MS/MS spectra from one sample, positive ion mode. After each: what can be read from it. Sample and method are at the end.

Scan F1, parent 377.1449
Mid-size peaks: 86.102	102.058	154.963	161.132 [C12H17+]	169.929	172.089 [C12H12O+•]	172.956	194.987	198.070	199.072	200.083 [C11H10N3O+]	200.797	216.078	216.107	217.083	224.973	233.897	244.096 [C14H14NO3+]	245.916	285.104	377.143 [precursor]. Big peaks: 243.089 [C14H13NO3+•].
Annotation: Tentatively Riboflavin, Cc1cc2nc3c(=O)[nH]c(=O)nc-3n(CC(O)C(O)C(O)CO)c2cc1C (C17H20N4O6, [M+H]+). (p = 0.56). RT = 3.3 min.
Possible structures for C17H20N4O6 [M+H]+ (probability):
Riboflavin, Cc1cc2nc3c(=O)[nH]c(=O)nc-3n(CC(O)C(O)C(O)CO)c2cc1C (0.56)
Cc1ccc2c(nc3c(=O)[nH]c(=O)nc-3n2CC(O)C(O)C(O)CO)c1C (0.10)
Cc1cc2nc3c(=O)n(O)c(=O)nc-3n(CC(O)C(O)CCO)c2cc1C (in silico) (0.03)
none of these (0.31)

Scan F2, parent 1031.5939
Mid-size peaks: 126.024 [C5H6N2S+•]	199.153	233.080 [C13H13O4+]	251.125	355.276	449.733	461.136	462.270	479.547	480.379	481.278	481.343	482.275	483.255	499.290	516.297	700.243	907.692	918.329	1031.580 [precursor]. Big peaks: 480.277	498.284.
Annotation: Best ion formula, uncertain: C52H91N2O14S2+. (p = 0.81). RT = 4.4 min

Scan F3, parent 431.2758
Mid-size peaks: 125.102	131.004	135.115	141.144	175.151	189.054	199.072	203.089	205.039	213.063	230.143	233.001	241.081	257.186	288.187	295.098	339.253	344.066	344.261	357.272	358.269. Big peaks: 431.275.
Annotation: Best ion formula, uncertain: C24H40NaO5+. A better scan would help confirm this. RT = 5.3 min

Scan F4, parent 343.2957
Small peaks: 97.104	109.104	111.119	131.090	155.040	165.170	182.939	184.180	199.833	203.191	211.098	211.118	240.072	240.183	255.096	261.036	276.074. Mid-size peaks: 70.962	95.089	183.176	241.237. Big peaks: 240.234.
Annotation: Best ion formula, uncertain: C19H39N2O3+. RT = 5.5 min

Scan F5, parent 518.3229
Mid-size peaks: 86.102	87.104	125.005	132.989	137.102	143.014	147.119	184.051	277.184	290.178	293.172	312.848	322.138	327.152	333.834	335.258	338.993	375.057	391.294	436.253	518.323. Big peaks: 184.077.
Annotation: Ion formula C26H49NO7P+; adduct and structure open. A better scan would help confirm this. RT = 6.3 min

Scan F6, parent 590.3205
Mid-size peaks: 86.100	107.060	119.094	131.086 [C10H11+]	147.112	168.213	173.131	181.107	219.020	292.145	311.145	399.046	425.263	533.295	590.326 [precursor]. Big peaks: 146.984 [C4H4O4P+]	385.274 [C25H37O3+]	386.279	407.253 [C18H41NaO6P+]	505.237	531.250 [C27H41NaO7P+]	532.242 [C26H40NNaO7P+].
Annotation: Tentatively the lipid LPC 22:6 (C30H50NO7P, [M+Na]+). (p = 0.63). RT = 6.5 min

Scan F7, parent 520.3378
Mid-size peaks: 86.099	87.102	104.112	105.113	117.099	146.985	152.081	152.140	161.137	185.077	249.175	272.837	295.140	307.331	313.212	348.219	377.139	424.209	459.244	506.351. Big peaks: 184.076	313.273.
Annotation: Best ion formula, uncertain: C26H51NO7P+. RT = 6.7 min

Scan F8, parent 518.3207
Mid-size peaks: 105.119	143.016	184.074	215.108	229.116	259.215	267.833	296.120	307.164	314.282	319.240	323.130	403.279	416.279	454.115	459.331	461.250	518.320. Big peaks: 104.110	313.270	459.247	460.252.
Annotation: Likely the lipid LPC 16:0 (C24H50NO7P, [M+Na]+). RT = 6.8 min

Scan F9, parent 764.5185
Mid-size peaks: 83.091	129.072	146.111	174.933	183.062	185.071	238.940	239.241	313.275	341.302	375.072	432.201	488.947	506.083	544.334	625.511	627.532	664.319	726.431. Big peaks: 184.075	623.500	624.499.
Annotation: Best ion formula, uncertain: C41H76NNaO8P+. RT = 6.9 min

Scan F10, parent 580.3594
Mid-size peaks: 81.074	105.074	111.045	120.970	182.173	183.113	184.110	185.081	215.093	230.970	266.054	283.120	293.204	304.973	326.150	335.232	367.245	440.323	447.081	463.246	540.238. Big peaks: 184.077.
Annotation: Best ion formula, uncertain: C28H55NO9P+. A better scan would help confirm this. RT = 7.0 min

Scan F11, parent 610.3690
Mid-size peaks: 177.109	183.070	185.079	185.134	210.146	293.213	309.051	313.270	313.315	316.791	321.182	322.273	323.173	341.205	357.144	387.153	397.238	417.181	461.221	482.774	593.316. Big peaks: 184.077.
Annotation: Best ion formula, uncertain: C29H57NO10P+. A better scan would help confirm this. RT = 7.0 min

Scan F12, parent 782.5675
Mid-size peaks: 125.004	125.022	133.087	157.136	221.079	262.084 [C10H17NO5P+]	322.270	374.118	388.150 [C17H27NO7P+]	397.226	413.175	427.265 [C30H35O2+]	461.191	477.112	485.310	497.051	572.198	588.315	593.050	630.810	681.002. Big peaks: 184.076 [C12H10NO+].
Annotation: Likely the lipid PC 36:4 (C44H80NO8P, [M+H]+). (p = 0.74). RT = 7.1 min

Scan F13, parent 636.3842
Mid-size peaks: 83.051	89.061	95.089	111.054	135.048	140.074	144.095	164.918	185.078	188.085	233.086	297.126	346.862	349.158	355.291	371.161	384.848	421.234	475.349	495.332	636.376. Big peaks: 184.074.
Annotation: Best ion formula, uncertain: C31H59NO10P+. A better scan would help confirm this. RT = 7.2 min

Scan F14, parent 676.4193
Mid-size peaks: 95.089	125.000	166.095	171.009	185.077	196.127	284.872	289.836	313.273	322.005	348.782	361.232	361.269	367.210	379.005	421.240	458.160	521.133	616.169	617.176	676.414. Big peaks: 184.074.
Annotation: Best ion formula, uncertain: C34H63NO10P+. RT = 7.2 min

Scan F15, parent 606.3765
Mid-size peaks: 88.105	109.110	147.085	169.085 [C9H13O3+]	186.135	252.992	263.175 [C13H28O3P+]	319.254	335.125 [C14H24O7P+]	337.073	339.292	341.324	357.129 [C13H26O9P+]	365.050	423.301 [C25H44O3P+]	443.297	450.934	463.336 [C28H48O3P+]	488.270 [C28H41O5P+•]	546.381	606.372 [precursor]. Big peaks: 184.074 [C5H15NO4P+].
Annotation: Best ion formula, uncertain: C30H57NO9P+. (p = 0.57). RT = 7.4 min

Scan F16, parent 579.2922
Small peaks: 101.065	128.047	137.133	149.025	169.181	171.006	184.076	186.956	201.079	215.087	237.161	239.240	245.079	297.061	299.248	313.270	440.300. Mid-size peaks: 127.045	302.143	303.148	439.303. Big peaks: 301.141 [C16H22NaO4+].
Annotation: Best ion formula, uncertain: C32H44NaO8+. A better scan would help confirm this. (p = 0.83). RT = 7.4 min

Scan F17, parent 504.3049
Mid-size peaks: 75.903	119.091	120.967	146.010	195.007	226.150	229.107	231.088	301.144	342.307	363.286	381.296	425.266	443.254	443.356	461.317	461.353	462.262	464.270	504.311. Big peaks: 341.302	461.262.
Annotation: Tentatively the lipid LPE 18:0 (C23H48NO7P, [M+Na]+). RT = 7.4 min

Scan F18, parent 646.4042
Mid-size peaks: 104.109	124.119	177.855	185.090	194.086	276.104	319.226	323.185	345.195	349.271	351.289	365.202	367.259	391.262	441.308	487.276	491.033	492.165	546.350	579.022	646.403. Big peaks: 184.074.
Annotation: Best ion formula, uncertain: C33H61NO9P+. A better scan would help confirm this. RT = 7.6 min

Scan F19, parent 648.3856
Mid-size peaks: 86.103	142.083	166.924	177.011	184.117	185.083 [C12H11NO+•]	186.081	262.899	291.181 [C14H27O6+]	301.140 [C11H26O7P+]	319.219	322.859	323.259 [C20H35O3+]	334.251	336.253 [C20H34NO3+]	345.223 [C25H29O+]	349.256 [C18H37O6+]	506.383 [C30H52NO5+]	532.715	611.868	648.395 [precursor]. Big peaks: 184.075 [C12H10NO+].
Annotation: Best ion formula, uncertain: C32H59NO10P+. (p = 0.57). RT = 7.6 min

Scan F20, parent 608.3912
Mid-size peaks: 102.073	151.078	152.038	155.109	158.815	160.090	184.110 [C6H19NO3P+]	185.078	201.131	247.066	276.088 [C14H14NO5+]	287.206	299.139	309.181 [C14H30O5P+]	314.288	315.215 [C17H31O5+]	321.245 [C23H31N+•]	333.238	350.264	351.257	435.319. Big peaks: 184.075 [C12H10NO+].
Annotation: Likely the lipid PC 22:1;O (C30H58NO9P, [M+H]+). A better scan would help confirm this. (p = 0.70). RT = 7.8 min

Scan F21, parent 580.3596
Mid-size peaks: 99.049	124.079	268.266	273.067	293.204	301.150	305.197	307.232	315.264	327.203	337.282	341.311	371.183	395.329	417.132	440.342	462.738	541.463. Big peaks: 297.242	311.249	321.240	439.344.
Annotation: Best ion formula, uncertain: C28H55NO9P+. RT = 7.9 min

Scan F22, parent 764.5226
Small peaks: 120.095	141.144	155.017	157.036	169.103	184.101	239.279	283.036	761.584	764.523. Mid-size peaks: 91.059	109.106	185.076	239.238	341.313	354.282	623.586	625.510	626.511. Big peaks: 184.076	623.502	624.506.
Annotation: Ion formula C43H75NO8P+; adduct and structure open. RT = 8.0 min

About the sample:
Sample origin: Mus musculus
Mass spectrometer: maXis
Study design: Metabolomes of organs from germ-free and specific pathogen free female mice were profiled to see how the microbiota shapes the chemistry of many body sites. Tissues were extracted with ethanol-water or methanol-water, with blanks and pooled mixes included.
This injection: health: healthy; genotype: germ free; sex: female; method: extraction ethanol-water (9:1); C18 positive ESI; extract: ethanol-water (9:1)
Project: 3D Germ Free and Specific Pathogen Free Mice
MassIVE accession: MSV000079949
